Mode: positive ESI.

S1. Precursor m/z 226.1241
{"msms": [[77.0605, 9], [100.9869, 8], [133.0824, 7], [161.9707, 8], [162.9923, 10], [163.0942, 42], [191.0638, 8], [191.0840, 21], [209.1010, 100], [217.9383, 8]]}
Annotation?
Small ions: 77.0605 C3H9O2+. Formula: undetermined. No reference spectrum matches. Observed at 1.0 min.

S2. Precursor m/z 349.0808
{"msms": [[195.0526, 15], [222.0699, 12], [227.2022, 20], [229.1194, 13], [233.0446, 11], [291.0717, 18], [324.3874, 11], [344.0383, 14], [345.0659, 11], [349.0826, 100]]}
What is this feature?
Reads as calcium adduct ion (CaC12H21O9+). This scan alone may not settle the call. Confidence 0.64. Observed at 2.2 min.

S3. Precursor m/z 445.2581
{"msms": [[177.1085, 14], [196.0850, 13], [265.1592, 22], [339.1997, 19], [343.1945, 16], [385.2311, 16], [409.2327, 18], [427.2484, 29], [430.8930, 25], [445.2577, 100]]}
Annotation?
Tentative composition C26H37O6+. Observed at 3.6 min.

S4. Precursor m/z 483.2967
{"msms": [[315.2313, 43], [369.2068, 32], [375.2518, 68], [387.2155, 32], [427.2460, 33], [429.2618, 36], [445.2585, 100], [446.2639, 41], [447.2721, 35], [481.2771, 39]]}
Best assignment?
C26H43O8+; most likely C26H42O8 as [M+H]+. No structure assigned. This scan alone may not settle the call. Confidence 0.78. Observed at 3.6 min.
Peaks:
  315.2313: C21H31O2+ (loss of C5H12O6)
  369.2068: C23H29O4+ (loss of C3H14O4)
  375.2518: C23H35O4+ (loss of C3H8O4)
  387.2155: C23H31O5+ (loss of C3H12O3)
  429.2618: C26H37O5+ (loss of 3 H2O)
  447.2721: C26H39O6+ (loss of 2 H2O)

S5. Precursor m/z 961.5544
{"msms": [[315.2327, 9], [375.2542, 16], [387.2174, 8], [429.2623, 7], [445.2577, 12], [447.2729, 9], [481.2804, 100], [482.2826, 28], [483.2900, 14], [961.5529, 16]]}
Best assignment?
Tentative composition C52H81O16+. Confidence 0.56. Observed at 3.6 min.
Peaks:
  315.2327: C21H31O2+
  375.2542: C23H35O4+
  387.2174: C23H31O5+
  429.2623: C26H37O5+
  445.2577: C26H37O6+
  447.2729: C26H39O6+
  481.2804: C26H41O8+
  483.2900: C33H39O3+
  961.5529: C52H81O16+ (precursor)

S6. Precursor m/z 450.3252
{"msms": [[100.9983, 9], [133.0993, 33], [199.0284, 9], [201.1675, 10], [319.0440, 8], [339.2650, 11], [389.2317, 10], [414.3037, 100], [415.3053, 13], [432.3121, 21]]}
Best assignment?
Neutral losses: H2O to 432.3121, 2 H2O to 414.3037. Formula: undetermined. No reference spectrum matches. Observed at 4.7 min.

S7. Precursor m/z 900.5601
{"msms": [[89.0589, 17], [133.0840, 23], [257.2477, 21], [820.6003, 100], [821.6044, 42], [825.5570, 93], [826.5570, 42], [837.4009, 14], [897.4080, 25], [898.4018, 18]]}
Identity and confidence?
Neutral losses: C2H2O3 to 826.5570. Small ions: 89.0589 C4H9O2+. Formula: undetermined. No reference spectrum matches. Observed at 5.7 min.

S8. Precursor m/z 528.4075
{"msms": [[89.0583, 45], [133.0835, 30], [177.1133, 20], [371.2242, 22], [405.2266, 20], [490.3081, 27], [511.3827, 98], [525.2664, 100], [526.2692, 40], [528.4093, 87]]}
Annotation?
Tentative composition C26H58NO9+. This scan alone may not settle the call. Observed at 5.9 min.

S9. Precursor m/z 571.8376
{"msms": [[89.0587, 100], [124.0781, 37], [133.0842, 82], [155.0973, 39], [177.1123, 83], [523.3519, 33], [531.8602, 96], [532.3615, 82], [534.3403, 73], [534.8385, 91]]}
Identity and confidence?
Small ions: 89.0587 C4H9O2+. Formula: undetermined. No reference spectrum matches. Observed at 6.0 min.

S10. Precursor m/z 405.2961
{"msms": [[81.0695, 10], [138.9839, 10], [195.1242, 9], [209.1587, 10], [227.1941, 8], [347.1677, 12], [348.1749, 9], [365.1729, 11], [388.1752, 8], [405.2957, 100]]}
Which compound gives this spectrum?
Tentative composition C23H42NaO4+. This ion alone may not settle the call. Observed at 7.8 min.

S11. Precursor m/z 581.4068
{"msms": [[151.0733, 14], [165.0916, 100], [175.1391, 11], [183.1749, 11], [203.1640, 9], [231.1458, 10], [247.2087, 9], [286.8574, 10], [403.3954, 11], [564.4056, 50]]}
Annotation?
Small ions: 165.0916 C10H13O2+. Formula: undetermined. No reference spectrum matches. Observed at 8.8 min.

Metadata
Source: Homo sapiens
MS platform: maXis impact HD
Sample: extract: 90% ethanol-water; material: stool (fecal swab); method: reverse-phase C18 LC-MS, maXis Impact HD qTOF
Project: American Gut Phase 1 - Metabolomics
MassIVE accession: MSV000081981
